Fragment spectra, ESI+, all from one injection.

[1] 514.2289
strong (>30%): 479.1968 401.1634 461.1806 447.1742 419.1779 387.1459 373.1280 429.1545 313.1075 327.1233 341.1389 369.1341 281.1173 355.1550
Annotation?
Best ion formula, uncertain: C24H36NO11+. This spectrum alone may not be enough to confirm it. Retention time: 367 s.

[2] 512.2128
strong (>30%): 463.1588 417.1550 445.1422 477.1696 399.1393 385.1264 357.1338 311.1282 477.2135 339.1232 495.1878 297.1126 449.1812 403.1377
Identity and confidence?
Composition C24H34NO11+; not identified further. Retention time: 371 s.

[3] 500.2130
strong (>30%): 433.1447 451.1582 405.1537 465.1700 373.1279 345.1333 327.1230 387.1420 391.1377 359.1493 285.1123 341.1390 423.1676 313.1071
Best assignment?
Composition C23H34NO11+; not identified further. Retention time: 380 s.

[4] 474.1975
strong (>30%): 407.1328 379.1382 [C19H23O8+] 347.1123 [C18H19O7+] 425.1375 365.1229 [C18H21O8+] 287.0918 407.1723 273.1120 319.1180 361.1284 [C19H21O7+] 301.1070 333.1335 [C18H21O6+] 329.1385 [C19H21O5+] 397.1478
Annotation?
C21H32NO11+; most likely C21H28O11 as [M+NH4]+. No structure assigned. Confidence 0.91. Retention time: 394 s.

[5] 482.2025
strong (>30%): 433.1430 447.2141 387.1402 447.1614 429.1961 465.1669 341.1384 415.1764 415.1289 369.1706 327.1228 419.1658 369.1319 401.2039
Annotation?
Composition C23H32NO10+; not identified further. Retention time: 395 s.

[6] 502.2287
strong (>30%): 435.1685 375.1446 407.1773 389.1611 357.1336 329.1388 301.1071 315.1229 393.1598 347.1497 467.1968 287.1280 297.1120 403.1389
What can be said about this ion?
Likely calcium adduct ion: CaC18H39N4O8Na+. Confidence 0.50. Retention time: 408 s.

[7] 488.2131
strong (>30%): 421.1423 393.1549 [C20H25O8+] 439.1593 [C21H27O10+] 361.1283 [C19H21O7+] 333.1336 379.1393 [C19H23O8+] 407.1284 301.1071 375.1442 [C20H23O7+] 319.1179 389.1231 [C20H21O8+] 315.1232 329.1018 273.1122
What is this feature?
C22H34NO11+; most likely C22H30O11 as [M+NH4]+. No structure assigned. Confidence 0.77. Retention time: 411 s.

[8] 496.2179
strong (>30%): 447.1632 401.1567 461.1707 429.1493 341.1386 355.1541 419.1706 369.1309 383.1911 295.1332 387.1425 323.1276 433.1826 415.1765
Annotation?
C24H34NO10+; most likely C24H30O10 as [M+NH4]+. No structure assigned. Retention time: 422 s.

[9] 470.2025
strong (>30%): 421.1484 375.1432 [C20H23O7+] 403.1378 315.1228 343.1548 [C20H23O5+] 361.1277 [C19H21O7+] 343.1173 [C19H19O6+] 403.1766 393.1512 421.1895 357.1701 [C21H25O5+] 375.1816 [C21H27O6+] 329.1383 [C19H21O5+] 269.1175
Identity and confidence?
C22H32NO10+; most likely C22H28O10 as [M+NH4]+. No structure assigned. Confidence 0.94. Retention time: 445 s.

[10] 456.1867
strong (>30%): 407.1711 389.1602 265.1060 180.0294 [C8H6NO4+] 301.1439 [C18H21O4+] 421.1866 361.1653 [C20H25O6+] 329.1389 [C19H21O5+] 374.1239 [C19H20NO7+] 343.1545 [C20H23O5+] 347.1497 [C19H23O6+] 235.0964 [C13H15O4+] 407.1307 375.1443 [C20H23O7+]
What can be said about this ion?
Best ion formula, uncertain: C21H30NO10+. Confidence 0.52. Retention time: 448 s.

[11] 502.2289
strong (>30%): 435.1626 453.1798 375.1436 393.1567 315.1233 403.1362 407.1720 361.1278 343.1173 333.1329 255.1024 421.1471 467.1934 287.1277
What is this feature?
Likely calcium adduct ion: CaC18H39N4O8Na+. Confidence 0.50. Retention time: 452 s.

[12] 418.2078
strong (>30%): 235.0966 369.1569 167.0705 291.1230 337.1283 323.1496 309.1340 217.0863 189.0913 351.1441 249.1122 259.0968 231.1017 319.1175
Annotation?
Reads as metal adduct ion. Confidence 0.66. Retention time: 456 s.

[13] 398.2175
strong (>30%): 349.1284 363.1812 [C20H27O6+] 349.1657 [C19H25O6+] 303.1592 [C18H23O4+] 331.1545 [C19H23O5+] 303.1229 [C17H19O5+] 381.1916 [C20H29O7+] 321.1331 [C17H21O6+] 289.1074 381.1535 243.1020 307.1544 [C17H23O5+] 275.1279 285.1489 [C18H21O3+]
What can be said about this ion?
C20H32NO7+; most likely C20H28O7 as [M+NH4]+. No structure assigned. Confidence 1.00. Retention time: 461 s.

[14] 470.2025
strong (>30%): 421.1387 403.1792 421.1883 343.1547 [C20H23O5+] 375.1816 [C21H27O6+] 361.1279 [C19H21O7+] 375.1434 [C20H23O7+] 435.2085 389.1612 329.1389 [C19H21O5+] 315.1231 315.1596 [C19H23O4+] 343.1176 [C19H19O6+] 283.1332
What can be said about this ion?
C22H32NO10+; most likely C22H28O10 as [M+NH4]+. No structure assigned. Confidence 0.95. Retention time: 476 s.

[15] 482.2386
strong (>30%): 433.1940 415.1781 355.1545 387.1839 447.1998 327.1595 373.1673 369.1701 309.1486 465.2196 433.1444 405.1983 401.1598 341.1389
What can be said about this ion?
Composition C24H36NO9+; not identified further. Much of the strong signal is not assigned to this ion. Retention time: 484 s.

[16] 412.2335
strong (>30%): 363.1437 317.1752 [C19H25O4+] 345.1706 [C20H25O5+] 317.1387 [C18H21O5+] 363.1819 303.1229 285.1125 335.1490 [C18H23O6+] 257.1174 395.1693 377.1973 [C21H29O6+] 299.1646 [C19H23O3+] 345.1328 289.1438
Annotation?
C21H34NO7+; most likely C21H30O7 as [M+NH4]+. No structure assigned. Confidence 0.96. Retention time: 499 s.

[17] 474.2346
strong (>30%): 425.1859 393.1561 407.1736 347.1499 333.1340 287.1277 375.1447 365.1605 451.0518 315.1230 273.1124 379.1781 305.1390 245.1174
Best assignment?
Best ion formula, uncertain: C22H36NO10+. Retention time: 510 s.

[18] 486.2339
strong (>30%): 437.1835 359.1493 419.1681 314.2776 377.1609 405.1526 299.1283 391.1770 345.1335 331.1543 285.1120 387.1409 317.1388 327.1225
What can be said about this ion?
Composition C23H36NO10+; not identified further. This scan alone may not settle the call. Retention time: 511 s.

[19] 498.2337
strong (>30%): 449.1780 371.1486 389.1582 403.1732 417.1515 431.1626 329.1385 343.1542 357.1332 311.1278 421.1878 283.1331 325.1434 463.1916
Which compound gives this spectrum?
Best ion formula, uncertain: C24H36NO10+. Retention time: 513 s.

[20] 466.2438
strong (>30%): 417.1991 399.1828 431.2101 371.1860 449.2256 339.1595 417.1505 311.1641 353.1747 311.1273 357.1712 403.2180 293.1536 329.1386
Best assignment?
Best ion formula, uncertain: C24H36NO8+. This spectrum alone may not be enough to confirm it. Retention time: 514 s.

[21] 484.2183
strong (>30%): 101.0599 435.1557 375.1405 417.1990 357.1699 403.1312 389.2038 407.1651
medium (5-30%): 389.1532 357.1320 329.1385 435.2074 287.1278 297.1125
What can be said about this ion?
By mass alone: 101.0599 C5H9O2+. Retention time: 515 s.

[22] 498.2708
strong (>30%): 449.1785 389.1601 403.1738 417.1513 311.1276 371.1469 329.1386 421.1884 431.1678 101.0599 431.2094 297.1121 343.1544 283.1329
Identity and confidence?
By mass alone: 101.0599 C5H9O2+. Retention time: 518 s.

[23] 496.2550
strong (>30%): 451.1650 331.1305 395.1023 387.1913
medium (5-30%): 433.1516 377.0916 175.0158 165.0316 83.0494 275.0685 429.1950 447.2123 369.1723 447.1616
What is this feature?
By mass alone: 83.0494 C5H7O+. Retention time: 527 s.

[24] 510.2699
strong (>30%): 104.1071 [C5H14NO+] 461.1696 401.1559 105.1104
medium (5-30%): 475.2383 443.2178 433.1791 383.1446 415.2208 [C20H33NO8+•] 295.1335 341.1379 461.2246 132.1023 [C6H14NO2+] 383.1909
Which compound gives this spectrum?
Best ion formula, uncertain: C26H40NO9+. Confidence 0.66. Retention time: 545 s.

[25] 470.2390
strong (>30%): 421.1890 343.1541 [C20H23O5+] 361.1652 [C20H25O6+] 329.1385 389.1599 [C21H25O7+] 283.1331 371.1490 [C21H23O6+] 403.1707 393.1945 375.1804 [C21H27O6+] 315.1589 301.1436 241.1229 [C16H17O2+] 311.1279
Best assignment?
C23H36NO9+; most likely C23H32O9 as [M+NH4]+. No structure assigned. Confidence 0.96. Retention time: 548 s.

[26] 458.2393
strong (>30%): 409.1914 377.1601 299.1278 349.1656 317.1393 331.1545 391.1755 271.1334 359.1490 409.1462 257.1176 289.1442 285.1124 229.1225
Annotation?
C22H36NO9+; most likely C22H32O9 as [M+NH4]+. No structure assigned. Retention time: 549 s.

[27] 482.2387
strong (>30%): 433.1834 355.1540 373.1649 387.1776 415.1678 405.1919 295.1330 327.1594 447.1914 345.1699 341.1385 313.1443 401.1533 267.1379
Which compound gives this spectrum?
Composition C24H36NO9+; not identified further. Retention time: 552 s.

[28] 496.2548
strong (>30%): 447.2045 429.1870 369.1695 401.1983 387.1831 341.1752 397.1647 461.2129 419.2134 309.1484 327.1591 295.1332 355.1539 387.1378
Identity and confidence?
Composition C25H38NO9+; not identified further. This scan alone may not settle the call. Retention time: 556 s.

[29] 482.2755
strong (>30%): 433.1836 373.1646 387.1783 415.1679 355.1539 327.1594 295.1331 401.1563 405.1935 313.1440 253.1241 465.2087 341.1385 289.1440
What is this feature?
Best ion formula, uncertain: C25H40NO8+. This ion alone may not settle the call. Much of the strong signal is not assigned to this ion. Retention time: 556 s.

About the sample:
Source given for the study: Ocean Environmental Samples
Instrument: Q Exactive
Study design: Environmental ocean samples collected (EcoHAB, MBARI) were profiled by untargeted LC-MS on a Q Exactive. Domoic acid and related toxin standards, blanks and QC runs were included. No experimental comparison is designed.
Method: Q Exactive
Data set: 220420 EcoHABMBARI0421 EnvMetabOrbi
Keywords: Ocean
Accession: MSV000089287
